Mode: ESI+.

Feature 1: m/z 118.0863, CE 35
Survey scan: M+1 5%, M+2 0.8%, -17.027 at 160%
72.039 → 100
Ion formula probably C5H12NO2+. A better scan would help confirm this. Much of the strong signal is not assigned to this ion. Observed at 8.1 min.

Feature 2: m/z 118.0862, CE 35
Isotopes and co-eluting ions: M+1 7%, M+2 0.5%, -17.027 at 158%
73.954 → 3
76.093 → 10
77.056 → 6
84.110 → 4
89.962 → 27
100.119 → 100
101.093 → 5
Ion formula probably C5H12NO2+. A better scan would help confirm this. Much of the strong signal is not assigned to this ion. Observed at 8.1 min.

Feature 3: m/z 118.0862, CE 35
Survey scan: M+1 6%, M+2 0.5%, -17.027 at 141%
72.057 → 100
Ion formula probably C5H12NO2+. A better scan would help confirm this. Confidence 0.70. Observed at 8.2 min.

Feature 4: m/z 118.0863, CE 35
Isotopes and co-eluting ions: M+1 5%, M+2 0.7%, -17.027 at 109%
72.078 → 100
Ion formula probably C5H12NO2+. A better scan would help confirm this. Observed at 8.2 min.

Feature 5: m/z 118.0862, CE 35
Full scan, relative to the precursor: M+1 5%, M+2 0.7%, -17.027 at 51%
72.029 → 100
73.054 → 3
The ion is C5H12NO2+. A better scan would help confirm this. Much of the strong signal is not assigned to this ion. Observed at 8.5 min.

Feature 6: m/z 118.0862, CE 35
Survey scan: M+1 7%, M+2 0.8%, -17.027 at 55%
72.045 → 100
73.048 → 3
The ion is C5H12NO2+. Confidence 0.99. Observed at 8.5 min.
Assigned peaks: 72.045 = C3H6NO+ (C2H6O lost)

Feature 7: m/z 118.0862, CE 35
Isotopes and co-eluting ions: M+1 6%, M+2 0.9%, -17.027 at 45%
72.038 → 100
Ion formula probably C5H12NO2+. Much of the strong signal is not assigned to this ion. Observed at 8.5 min.

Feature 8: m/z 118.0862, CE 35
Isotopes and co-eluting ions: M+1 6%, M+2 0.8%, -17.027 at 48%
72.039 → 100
Ion formula probably C5H12NO2+. A better scan would help confirm this. Much of the strong signal is not assigned to this ion. Observed at 8.6 min.

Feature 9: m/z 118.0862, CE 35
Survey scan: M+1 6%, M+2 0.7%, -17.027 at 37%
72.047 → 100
Ion formula probably C5H12NO2+. Much of the strong signal is not assigned to this ion. Observed at 8.6 min.

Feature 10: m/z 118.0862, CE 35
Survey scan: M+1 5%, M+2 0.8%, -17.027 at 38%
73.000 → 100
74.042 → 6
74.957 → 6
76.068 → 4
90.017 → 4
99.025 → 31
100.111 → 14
Ion formula probably C5H12NO2+. Much of the strong signal is not assigned to this ion. Observed at 8.6 min.

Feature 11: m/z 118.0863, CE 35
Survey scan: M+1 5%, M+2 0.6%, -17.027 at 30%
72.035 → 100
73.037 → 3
Ion formula probably C5H12NO2+. A better scan would help confirm this. Much of the strong signal is not assigned to this ion. Observed at 8.7 min.

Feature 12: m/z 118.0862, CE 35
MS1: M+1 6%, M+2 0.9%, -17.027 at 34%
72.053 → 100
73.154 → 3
Ion formula probably C5H12NO2+. A better scan would help confirm this. Much of the strong signal is not assigned to this ion. Observed at 8.7 min.

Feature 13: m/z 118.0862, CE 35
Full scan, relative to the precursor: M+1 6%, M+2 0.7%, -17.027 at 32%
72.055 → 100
Ion formula probably C5H12NO2+. A better scan would help confirm this. Confidence 0.88. Observed at 8.7 min.

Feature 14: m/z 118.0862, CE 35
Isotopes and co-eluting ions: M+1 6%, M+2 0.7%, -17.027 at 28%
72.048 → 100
Ion formula probably C5H12NO2+. A better scan would help confirm this. Much of the strong signal is not assigned to this ion. Observed at 8.8 min.

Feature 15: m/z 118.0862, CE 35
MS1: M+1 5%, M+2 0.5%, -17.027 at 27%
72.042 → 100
Ion formula probably C5H12NO2+. This ion alone may not settle the call. Much of the strong signal is not assigned to this ion. Observed at 8.8 min.

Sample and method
Listed for the study as a whole: Physcomitrium patens, blank sample
Acquired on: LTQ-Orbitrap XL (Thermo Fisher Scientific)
Sample metadata: tissue: gametophore; strain: Gransden; treatment: 18O treatment; organism: Physcomitrium patens
Study: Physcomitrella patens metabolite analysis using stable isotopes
